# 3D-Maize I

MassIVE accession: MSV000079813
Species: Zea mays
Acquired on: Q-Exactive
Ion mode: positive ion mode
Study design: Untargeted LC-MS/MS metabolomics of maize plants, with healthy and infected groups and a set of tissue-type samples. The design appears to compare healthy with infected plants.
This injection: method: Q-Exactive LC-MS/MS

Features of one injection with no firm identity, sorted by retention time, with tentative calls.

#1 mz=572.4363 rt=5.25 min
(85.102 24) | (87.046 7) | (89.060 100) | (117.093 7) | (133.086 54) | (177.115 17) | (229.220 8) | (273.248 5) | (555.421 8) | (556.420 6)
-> Tentatively CCCCCCCCCCOCCOCCOCCOCCOCCOCCOCCOCCOCCO or a related isomer (C28H58O10, [M+NH4]+). Estimated probability 0.51.
Assigned peaks: m/z 177.115 C11H15NO+•; m/z 133.086 C6H13O3+; m/z 89.060 C4H9O2+; m/z 85.102 C6H13+
Structure candidates for C28H58O10 [M+NH4]+, most likely first: 0.51 CCCCCCCCCCOCCOCCOCCOCCOCCOCCOCCOCCOCCO; 0.04 CC(C)CCCCCCCOCCOCCOCCOCCOCCOCCOCCOCCOCCO; 0.45 not listed

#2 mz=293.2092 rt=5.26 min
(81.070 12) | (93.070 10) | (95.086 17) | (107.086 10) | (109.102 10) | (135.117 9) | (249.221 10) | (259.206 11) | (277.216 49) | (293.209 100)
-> Mass differences fit CO2 to 249.221. Low-mass fragments fit 109.102 C8H13+, 95.086 C7H11+, 93.070 C7H9+, 81.070 C6H9+.

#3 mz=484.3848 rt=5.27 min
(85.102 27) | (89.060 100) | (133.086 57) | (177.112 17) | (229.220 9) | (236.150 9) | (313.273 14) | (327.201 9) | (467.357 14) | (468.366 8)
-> Tentatively CCCCCCCCCCOCCOCCOCCOCCOCCOCCOCCO or a related isomer (C24H50O8, [M+NH4]+). Likely class: Organooxygen compounds. Estimated probability 0.65.
Assigned peaks: m/z 327.201 C14H31O8+; m/z 236.150 C10H22NO5+; m/z 177.112 C8H17O4+; m/z 133.086 C6H13O3+; m/z 89.060 C4H9O2+; m/z 85.102 C6H13+
Structure candidates for C24H50O8 [M+NH4]+, most likely first: 0.65 CCCCCCCCCCOCCOCCOCCOCCOCCOCCOCCO; 0.35 not listed

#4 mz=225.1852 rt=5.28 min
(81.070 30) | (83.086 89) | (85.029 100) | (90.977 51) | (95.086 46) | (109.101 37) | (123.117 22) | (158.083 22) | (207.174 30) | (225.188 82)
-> Mass differences fit H2O to 207.174. Low-mass fragments fit 123.117 C9H15+, 109.101 C8H13+, 95.086 C7H11+, 85.029 C4H5O2+, 83.086 C6H11+, 81.070 C6H9+.

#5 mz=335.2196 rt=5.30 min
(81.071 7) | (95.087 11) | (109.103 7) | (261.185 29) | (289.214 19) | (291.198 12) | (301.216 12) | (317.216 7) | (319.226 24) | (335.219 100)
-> Best ion formula, uncertain: C18H32NaO4+.

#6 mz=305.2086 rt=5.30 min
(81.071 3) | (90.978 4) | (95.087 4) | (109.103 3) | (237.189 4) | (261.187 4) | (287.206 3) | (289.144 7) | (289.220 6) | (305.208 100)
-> Best ion formula, uncertain: C17H30NaO3+. This ion alone may not settle the call.

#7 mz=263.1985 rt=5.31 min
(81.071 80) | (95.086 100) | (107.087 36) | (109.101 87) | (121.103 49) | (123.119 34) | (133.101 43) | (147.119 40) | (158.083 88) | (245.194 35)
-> Low-mass fragments fit 109.101 C8H13+, 95.086 C7H11+, 81.071 C6H9+.

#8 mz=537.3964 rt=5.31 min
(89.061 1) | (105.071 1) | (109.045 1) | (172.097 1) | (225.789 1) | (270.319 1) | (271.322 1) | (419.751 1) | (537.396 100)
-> Best ion formula, uncertain: C35H53O4+. A better scan would help confirm this.

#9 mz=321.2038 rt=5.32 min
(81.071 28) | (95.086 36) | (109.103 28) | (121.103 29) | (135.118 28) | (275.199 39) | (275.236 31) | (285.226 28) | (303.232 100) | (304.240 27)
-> Mass differences fit CH2O2 to 275.199. Low-mass fragments fit 135.118 C10H15+, 95.086 C7H11+.

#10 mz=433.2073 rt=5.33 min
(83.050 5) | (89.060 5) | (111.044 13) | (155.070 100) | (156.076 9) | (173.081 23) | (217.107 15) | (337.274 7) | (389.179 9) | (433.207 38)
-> [M+H]+ of C20H32O10; best candidate, uncertain: 1,4,7,14,17,20-hexaoxacyclohexacosane-8,13,21,26-tetrone, O=C1CCCCC(=O)OCCOCCOC(=O)CCCCC(=O)OCCOCCO1. Estimated probability 0.66.
Assigned peaks: m/z 433.207 C20H33O10+ precursor; m/z 217.107 C10H17O5+; m/z 173.081 C8H13O4+; m/z 155.070 C8H11O3+; m/z 111.044 C6H7O2+; m/z 89.060 C4H9O2+; m/z 83.050 C5H7O+
Structure candidates for C20H32O10 [M+H]+, most likely first: 0.66 1,4,7,14,17,20-hexaoxacyclohexacosane-8,13,21,26-tetrone, O=C1CCCCC(=O)OCCOCCOC(=O)CCCCC(=O)OCCOCCO1; 0.34 not listed

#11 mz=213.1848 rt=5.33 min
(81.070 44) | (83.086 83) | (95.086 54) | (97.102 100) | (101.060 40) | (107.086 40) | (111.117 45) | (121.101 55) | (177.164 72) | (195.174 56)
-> Tentatively delta-Tridecalactone, CCCCCCCCC1CCCC(=O)O1 or a related isomer (C13H24O2, [M+H]+). Likely class: Lactones. Estimated probability 0.59.
Assigned peaks: m/z 195.174 C13H23O+; m/z 177.164 C13H21+; m/z 111.117 C8H15+; m/z 107.086 C8H11+; m/z 101.060 C5H9O2+; m/z 97.102 C7H13+; m/z 95.086 C7H11+; m/z 83.086 C6H11+; m/z 81.070 C6H9+

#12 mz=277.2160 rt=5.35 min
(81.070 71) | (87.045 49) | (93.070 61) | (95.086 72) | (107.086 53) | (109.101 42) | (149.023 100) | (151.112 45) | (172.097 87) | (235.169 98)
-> Mass differences fit C3H6 to 235.169. Low-mass fragments fit 109.101 C8H13+, 107.086 C8H11+, 95.086 C7H11+, 93.070 C7H9+, 87.045 C4H7O2+, 81.070 C6H9+.

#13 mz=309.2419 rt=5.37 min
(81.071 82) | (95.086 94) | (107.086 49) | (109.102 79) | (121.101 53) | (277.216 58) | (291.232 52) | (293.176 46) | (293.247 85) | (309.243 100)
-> Composition C19H33O3+; not identified further.

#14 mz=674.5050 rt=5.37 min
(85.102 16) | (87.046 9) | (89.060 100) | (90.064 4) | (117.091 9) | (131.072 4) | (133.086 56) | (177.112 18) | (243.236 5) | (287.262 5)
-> Tentatively CCCCCCCCCCCOCCOCCOCCOCCOCCOCCOCCOCCOCCOCCOCCO or a related isomer (C33H68O12, [M+NH4]+). Likely class: Organooxygen compounds. Estimated probability 0.62.
Assigned peaks: m/z 177.112 C8H17O4+; m/z 133.086 C6H13O3+; m/z 117.091 C6H13O2+; m/z 89.060 C4H9O2+; m/z 85.102 C6H13+
Structure candidates for C33H68O12 [M+NH4]+, most likely first: 0.62 CCCCCCCCCCCOCCOCCOCCOCCOCCOCCOCCOCCOCCOCCOCCO; 0.38 not listed

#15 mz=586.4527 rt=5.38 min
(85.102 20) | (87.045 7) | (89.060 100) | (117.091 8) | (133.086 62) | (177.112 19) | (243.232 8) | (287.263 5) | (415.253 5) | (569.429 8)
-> Tentatively CCCCCCCCCCCOCCOCCOCCOCCOCCOCCOCCOCCOCCO or a related isomer (C29H60O10, [M+NH4]+). Likely class: Organooxygen compounds. Estimated probability 0.60.
Assigned peaks: m/z 569.429 C29H61O10+; m/z 243.232 C15H31O2+; m/z 177.112 C8H17O4+; m/z 133.086 C6H13O3+; m/z 117.091 C6H13O2+; m/z 89.060 C4H9O2+; m/z 87.045 C4H7O2+; m/z 85.102 C6H13+
Structure candidates for C29H60O10 [M+NH4]+, most likely first: 0.60 CCCCCCCCCCCOCCOCCOCCOCCOCCOCCOCCOCCOCCO; 0.40 not listed

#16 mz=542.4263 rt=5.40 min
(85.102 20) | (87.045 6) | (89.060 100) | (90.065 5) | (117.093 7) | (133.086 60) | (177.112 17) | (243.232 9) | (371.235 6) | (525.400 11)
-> Tentatively CCCCCCCCCCCOCCOCCOCCOCCOCCOCCOCCOCCO or a related isomer (C27H56O9, [M+NH4]+). Likely class: Organooxygen compounds. Estimated probability 0.51.
Assigned peaks: m/z 525.400 C27H57O9+; m/z 243.232 C15H31O2+; m/z 177.112 C8H17O4+; m/z 133.086 C6H13O3+; m/z 89.060 C4H9O2+; m/z 87.045 C4H7O2+; m/z 85.102 C6H13+
Structure candidates for C27H56O9 [M+NH4]+, most likely first: 0.51 CCCCCCCCCCCOCCOCCOCCOCCOCCOCCOCCOCCO; 0.49 not listed

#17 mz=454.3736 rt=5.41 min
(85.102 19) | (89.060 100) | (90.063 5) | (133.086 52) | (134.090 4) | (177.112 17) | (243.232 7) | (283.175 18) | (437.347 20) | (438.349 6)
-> Tentatively CCCCCCCCCCCOCCOCCOCCOCCOCCOCCO or a related isomer (C23H48O7, [M+NH4]+). Likely class: Organooxygen compounds. Estimated probability 0.66.
Assigned peaks: m/z 437.347 C23H49O7+; m/z 283.175 C12H27O7+; m/z 243.232 C15H31O2+; m/z 177.112 C8H17O4+; m/z 133.086 C6H13O3+; m/z 89.060 C4H9O2+; m/z 85.102 C6H13+
Structure candidates for C23H48O7 [M+NH4]+, most likely first: 0.66 CCCCCCCCCCCOCCOCCOCCOCCOCCOCCO; 0.34 not listed

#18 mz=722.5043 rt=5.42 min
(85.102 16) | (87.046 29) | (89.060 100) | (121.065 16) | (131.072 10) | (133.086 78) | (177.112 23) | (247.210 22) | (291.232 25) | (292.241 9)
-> Tentatively CCCCCCCCCc1ccc(OCCOCCOCCOCCOCCOCCOCCOCCOCCOCCOCCO)cc1 or a related isomer (C37H68O12, [M+NH4]+). Estimated probability 0.52.
Assigned peaks: m/z 291.232 C19H31O2+; m/z 177.112 C8H17O4+; m/z 133.086 C6H13O3+; m/z 121.065 C8H9O+; m/z 89.060 C4H9O2+; m/z 85.102 C6H13+
Structure candidates for C37H68O12 [M+NH4]+, most likely first: 0.37 CCCCCCCCCc1ccc(OCCOCCOCCOCCOCCOCCOCCOCCOCCOCCOCCO)cc1; 0.11 CCCCCCC(C)(C)c1ccc(OCCOCCOCCOCCOCCOCCOCCOCCOCCOCCOCCO)cc1; 0.06 CCC(C)CCC(CC)c1ccc(OCCOCCOCCOCCOCCOCCOCCOCCOCCOCCOCCO)cc1; 0.46 not listed

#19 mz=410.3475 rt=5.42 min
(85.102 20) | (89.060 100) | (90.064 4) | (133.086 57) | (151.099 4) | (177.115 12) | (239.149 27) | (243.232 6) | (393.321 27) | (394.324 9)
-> Tentatively 2-[2-[2-[2-(2-undecoxyethoxy)ethoxy]ethoxy]ethoxy]ethanol, CCCCCCCCCCCOCCOCCOCCOCCOCCO or a related isomer (C21H44O6, [M+NH4]+). Estimated probability 0.66.
Assigned peaks: m/z 393.321 C21H45O6+; m/z 239.149 C10H23O6+; m/z 85.102 C6H13+
Structure candidates for C21H44O6 [M+NH4]+, most likely first: 0.66 2-[2-[2-[2-(2-undecoxyethoxy)ethoxy]ethoxy]ethoxy]ethanol, CCCCCCCCCCCOCCOCCOCCOCCOCCO; 0.05 CC(C)CCCCCCCCOCCOCCOCCOCCOCCO; 0.29 not listed

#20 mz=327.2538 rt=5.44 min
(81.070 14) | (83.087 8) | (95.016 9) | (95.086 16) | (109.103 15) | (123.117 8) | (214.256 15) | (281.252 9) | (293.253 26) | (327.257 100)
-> Low-mass fragments fit 123.117 C9H15+, 95.086 C7H11+, 81.070 C6H9+.

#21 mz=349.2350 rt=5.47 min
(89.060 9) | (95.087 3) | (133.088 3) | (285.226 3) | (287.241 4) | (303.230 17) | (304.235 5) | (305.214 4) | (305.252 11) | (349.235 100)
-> C19H34NaO4+; most likely C19H34O4 as [M+Na]+. No structure assigned.

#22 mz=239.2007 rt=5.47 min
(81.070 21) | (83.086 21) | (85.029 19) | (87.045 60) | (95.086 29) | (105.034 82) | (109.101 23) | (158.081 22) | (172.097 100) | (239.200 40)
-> Composition C15H27O2+; not identified further.

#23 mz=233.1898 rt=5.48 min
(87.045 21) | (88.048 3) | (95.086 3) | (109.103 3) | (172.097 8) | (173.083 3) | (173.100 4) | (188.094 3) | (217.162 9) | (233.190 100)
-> Composition C16H25O+; not identified further. A better scan would help confirm this.

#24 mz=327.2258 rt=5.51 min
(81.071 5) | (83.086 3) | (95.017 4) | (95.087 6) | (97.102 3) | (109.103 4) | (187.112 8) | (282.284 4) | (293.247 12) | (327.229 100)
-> Low-mass fragments fit 97.102 C7H13+, 83.086 C6H11+.

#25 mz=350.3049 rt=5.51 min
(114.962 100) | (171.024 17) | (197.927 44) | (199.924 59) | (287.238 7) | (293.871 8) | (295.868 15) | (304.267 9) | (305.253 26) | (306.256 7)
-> C22H40NO2+; most likely C22H36O2 as [M+NH4]+. No structure assigned. Much of the strong signal is not assigned to this ion.

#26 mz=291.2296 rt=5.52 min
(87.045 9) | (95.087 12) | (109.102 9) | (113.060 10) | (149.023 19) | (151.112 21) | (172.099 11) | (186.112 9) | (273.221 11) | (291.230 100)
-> Composition C17H32NaO2+; not identified further. This ion alone may not settle the call.

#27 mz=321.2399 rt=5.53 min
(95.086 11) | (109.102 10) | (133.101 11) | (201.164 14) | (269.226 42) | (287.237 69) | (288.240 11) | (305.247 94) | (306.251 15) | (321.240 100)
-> Best ion formula, uncertain: C18H34NaO3+.

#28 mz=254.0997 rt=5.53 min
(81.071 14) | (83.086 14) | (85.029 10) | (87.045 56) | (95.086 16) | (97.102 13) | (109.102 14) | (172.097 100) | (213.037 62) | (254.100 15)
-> Tentatively 2-[acetyl(2-acetyloxyethyl)amino]ethyl acetate, CC(=O)OCCN(CCOC(C)=O)C(C)=O or a related isomer (C10H17NO5, [M+Na]+). Estimated probability 0.50.
Assigned peaks: m/z 254.100 C10H17NNaO5+ precursor; m/z 172.097 C8H14NO3+; m/z 109.102 C8H13+; m/z 97.102 C7H13+; m/z 95.086 C7H11+; m/z 87.045 C4H7O2+; m/z 85.029 C4H5O2+; m/z 83.086 C6H11+; m/z 81.071 C6H9+
Structure candidates for C10H17NO5 [M+Na]+, most likely first: 0.38 2-[acetyl(2-acetyloxyethyl)amino]ethyl acetate, CC(=O)OCCN(CCOC(C)=O)C(C)=O; 0.62 not listed

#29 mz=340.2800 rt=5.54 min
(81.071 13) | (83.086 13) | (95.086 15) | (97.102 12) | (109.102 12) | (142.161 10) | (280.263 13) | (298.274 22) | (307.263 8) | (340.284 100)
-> Low-mass fragments fit 109.102 C8H13+, 97.102 C7H13+, 95.086 C7H11+, 83.086 C6H11+.

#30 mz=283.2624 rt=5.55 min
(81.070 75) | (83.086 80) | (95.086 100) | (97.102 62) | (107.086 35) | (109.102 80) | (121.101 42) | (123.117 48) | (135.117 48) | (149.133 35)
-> C18H35O2+; most likely C18H34O2 as [M+H]+. No structure assigned. Estimated probability 0.86.
Assigned peaks: m/z 149.133 C11H17+; m/z 135.117 C10H15+; m/z 123.117 C9H15+; m/z 121.101 C9H13+; m/z 109.102 C8H13+; m/z 107.086 C8H11+; m/z 97.102 C7H13+; m/z 95.086 C7H11+; m/z 83.086 C6H11+; m/z 81.070 C6H9+

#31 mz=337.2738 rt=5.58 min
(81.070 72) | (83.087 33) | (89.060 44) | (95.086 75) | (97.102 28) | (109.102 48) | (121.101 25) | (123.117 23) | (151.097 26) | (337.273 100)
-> A weak lead: MG 18:2, C21H38O4, [M+H-H2O]+. Estimated probability 0.57.
Assigned peaks: m/z 337.273 C21H37O3+ precursor; m/z 123.117 C9H15+; m/z 121.101 C9H13+; m/z 109.102 C8H13+; m/z 97.102 C7H13+; m/z 95.086 C7H11+; m/z 81.070 C6H9+

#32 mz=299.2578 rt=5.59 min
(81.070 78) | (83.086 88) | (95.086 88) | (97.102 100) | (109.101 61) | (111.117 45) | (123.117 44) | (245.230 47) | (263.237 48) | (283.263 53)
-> C18H35O3+; most likely C18H34O3 as [M+H]+. No structure assigned. Estimated probability 0.79.
Assigned peaks: m/z 263.237 C18H31O+; m/z 123.117 C9H15+; m/z 111.117 C8H15+; m/z 109.101 C8H13+; m/z 97.102 C7H13+; m/z 95.086 C7H11+; m/z 83.086 C6H11+; m/z 81.070 C6H9+
Structure candidates for C18H34O3 [M+H]+, most likely first: 0.31 FA 18:1+1O, CCCCCCCCC1OC1CCCCCCCC(=O)O; 0.05 10-Oxooctadecanoic acid, CCCCCCCCC(=O)CCCCCCCCC(=O)O; 0.04 12-Oxooctadecanoic acid, CCCCCCC(=O)CCCCCCCCCCC(=O)O; 0.60 not listed

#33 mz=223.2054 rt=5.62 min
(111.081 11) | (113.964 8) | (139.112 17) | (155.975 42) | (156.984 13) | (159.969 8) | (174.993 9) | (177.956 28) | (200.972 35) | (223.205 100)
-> C15H27O+; most likely C15H26O as [M+H]+. No structure assigned.

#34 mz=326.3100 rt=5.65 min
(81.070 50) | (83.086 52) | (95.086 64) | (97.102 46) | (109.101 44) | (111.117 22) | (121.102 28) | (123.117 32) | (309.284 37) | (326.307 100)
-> Mass differences fit NH3 to 309.284. Low-mass fragments fit 123.117 C9H15+, 121.102 C9H13+, 111.117 C8H15+, 109.101 C8H13+, 97.102 C7H13+, 95.086 C7H11+, 83.086 C6H11+, 81.070 C6H9+.
